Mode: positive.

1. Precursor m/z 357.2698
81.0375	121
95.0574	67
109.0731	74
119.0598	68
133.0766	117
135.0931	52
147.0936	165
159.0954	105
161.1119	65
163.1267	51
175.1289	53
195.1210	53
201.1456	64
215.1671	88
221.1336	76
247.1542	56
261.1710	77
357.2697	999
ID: By mass alone: 119.0598 C7H7N2+. tR 10.0 min.

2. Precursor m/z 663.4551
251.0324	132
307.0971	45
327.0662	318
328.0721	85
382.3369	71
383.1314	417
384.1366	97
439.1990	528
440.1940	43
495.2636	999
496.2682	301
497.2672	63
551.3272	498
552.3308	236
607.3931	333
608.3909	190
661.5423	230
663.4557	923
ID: Ion formula C42H64O4P+; adduct and structure open. This scan alone may not settle the call. tR 10.0 min.

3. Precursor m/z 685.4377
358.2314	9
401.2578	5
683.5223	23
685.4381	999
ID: Ion formula C42H63NaO4P+; adduct and structure open. Another ion of the same compound would help confirm this. tR 10.0 min.

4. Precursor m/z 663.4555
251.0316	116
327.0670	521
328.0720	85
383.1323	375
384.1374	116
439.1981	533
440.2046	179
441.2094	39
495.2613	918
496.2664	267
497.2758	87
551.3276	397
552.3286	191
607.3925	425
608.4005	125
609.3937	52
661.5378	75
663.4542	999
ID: Ion formula C42H64O4P+; adduct and structure open. This scan alone may not settle the call. tR 10.0 min.

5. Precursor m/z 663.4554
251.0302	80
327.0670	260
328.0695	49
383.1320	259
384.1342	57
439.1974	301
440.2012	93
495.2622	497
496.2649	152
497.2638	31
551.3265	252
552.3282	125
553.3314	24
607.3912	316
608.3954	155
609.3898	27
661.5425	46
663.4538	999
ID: Ion formula C42H64O4P+; adduct and structure open. This scan alone may not settle the call. tR 10.0 min.

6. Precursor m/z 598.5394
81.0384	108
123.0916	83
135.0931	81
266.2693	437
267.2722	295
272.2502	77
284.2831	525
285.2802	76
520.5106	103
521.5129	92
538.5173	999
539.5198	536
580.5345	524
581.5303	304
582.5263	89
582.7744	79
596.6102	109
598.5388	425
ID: Losses from the precursor: C2H4O2 to 538.5173. By mass alone: 123.0916 C7H11N2+. tR 10.0 min.

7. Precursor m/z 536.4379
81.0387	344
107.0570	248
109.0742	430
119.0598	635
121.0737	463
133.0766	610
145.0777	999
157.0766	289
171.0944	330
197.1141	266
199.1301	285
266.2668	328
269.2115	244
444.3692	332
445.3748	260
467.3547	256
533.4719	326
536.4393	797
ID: By mass alone: 119.0598 C7H7N2+. tR 10.1 min.

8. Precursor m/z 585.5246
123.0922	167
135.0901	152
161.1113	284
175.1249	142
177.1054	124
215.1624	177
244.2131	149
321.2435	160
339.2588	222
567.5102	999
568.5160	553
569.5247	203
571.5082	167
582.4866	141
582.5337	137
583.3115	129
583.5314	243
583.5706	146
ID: Losses from the precursor: H2O to 567.5102. Ranked ion formulas (unconfirmed): C34H69N2O5+, score 0.84. The first would be C34H68N2O5 as [M+H]+. Under C34H69N2O5+: peaks explained: 567.5102 C34H67N2O4+, 321.2435 C20H33O3+, 123.0922 C7H11N2+. tR 10.2 min.

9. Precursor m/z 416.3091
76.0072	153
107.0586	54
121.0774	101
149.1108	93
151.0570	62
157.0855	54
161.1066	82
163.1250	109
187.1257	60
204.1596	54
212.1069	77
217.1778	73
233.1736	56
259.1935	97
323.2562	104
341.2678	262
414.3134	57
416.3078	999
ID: By mass alone: 161.1066 C10H13N2+. tR 10.2 min.

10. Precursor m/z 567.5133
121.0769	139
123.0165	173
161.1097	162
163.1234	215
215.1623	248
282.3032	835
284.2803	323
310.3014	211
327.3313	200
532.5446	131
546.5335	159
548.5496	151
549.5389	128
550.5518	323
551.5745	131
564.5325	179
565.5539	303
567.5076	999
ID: By mass alone: 163.1234 C10H15N2+. tR 10.2 min.

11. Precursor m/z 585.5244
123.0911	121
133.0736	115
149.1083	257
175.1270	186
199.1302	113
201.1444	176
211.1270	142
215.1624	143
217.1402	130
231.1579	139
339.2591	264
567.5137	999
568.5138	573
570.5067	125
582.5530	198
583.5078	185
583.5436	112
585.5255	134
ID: By mass alone: 123.0911 C7H11N2+. tR 10.2 min.

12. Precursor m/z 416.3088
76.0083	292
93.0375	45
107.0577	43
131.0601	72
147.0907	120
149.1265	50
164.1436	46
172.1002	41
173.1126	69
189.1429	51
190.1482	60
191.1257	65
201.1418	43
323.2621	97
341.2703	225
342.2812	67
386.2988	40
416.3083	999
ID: By mass alone: 164.1436 C11H18N+, 131.0601 C8H7N2+. tR 10.2 min.

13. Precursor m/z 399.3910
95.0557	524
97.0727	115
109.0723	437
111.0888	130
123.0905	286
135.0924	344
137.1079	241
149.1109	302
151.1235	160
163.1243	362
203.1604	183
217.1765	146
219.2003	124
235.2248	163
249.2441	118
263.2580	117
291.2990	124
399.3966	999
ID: By mass alone: 151.1235 C9H15N2+, 137.1079 C8H13N2+. tR 10.2 min.

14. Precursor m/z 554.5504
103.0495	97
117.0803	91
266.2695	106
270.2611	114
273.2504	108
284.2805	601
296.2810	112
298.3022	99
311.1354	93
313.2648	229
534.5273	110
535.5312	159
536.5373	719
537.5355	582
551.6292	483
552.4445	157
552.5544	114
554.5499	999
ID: Losses from the precursor: H2O to 536.5373. By mass alone: 103.0495 C3H7N2O2+. tR 10.2 min.

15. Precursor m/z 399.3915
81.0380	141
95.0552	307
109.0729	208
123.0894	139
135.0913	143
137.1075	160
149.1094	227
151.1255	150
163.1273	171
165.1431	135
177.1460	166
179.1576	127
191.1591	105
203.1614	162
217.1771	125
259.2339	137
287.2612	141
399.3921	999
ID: By mass alone: 137.1075 C8H13N2+, 135.0913 C8H11N2+. tR 10.3 min.

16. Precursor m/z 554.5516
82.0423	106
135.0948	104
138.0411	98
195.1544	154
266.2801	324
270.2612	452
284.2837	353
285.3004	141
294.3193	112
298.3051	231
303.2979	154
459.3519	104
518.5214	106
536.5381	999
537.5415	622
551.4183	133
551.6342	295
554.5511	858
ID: Losses from the precursor: H2O to 536.5381. tR 10.3 min.

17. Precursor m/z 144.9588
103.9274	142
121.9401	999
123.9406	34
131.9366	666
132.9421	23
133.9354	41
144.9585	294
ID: Reads as inorganic or metal-containing ion. tR 10.3 min.

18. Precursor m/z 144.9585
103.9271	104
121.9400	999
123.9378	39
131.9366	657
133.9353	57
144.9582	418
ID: Reads as inorganic or metal-containing ion. tR 10.4 min.

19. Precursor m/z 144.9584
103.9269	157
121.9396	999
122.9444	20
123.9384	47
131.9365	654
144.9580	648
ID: Reads as inorganic or metal-containing ion. tR 10.4 min.

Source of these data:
Source: Homo sapiens
Mass spectrometer: maXis
Study design: Evaluation of a fecal sampling kit by LC-MS, comparing swab storage solutions of 95% versus 100% ethanol. Kit components (swabs, solutions) and solvents were run as blanks alongside human fecal swab samples.
Treatment: storage in 100% ethanol
Material: feces on swab
Dataset: 20200205 FecalKit LCMS Evaluation
Accession: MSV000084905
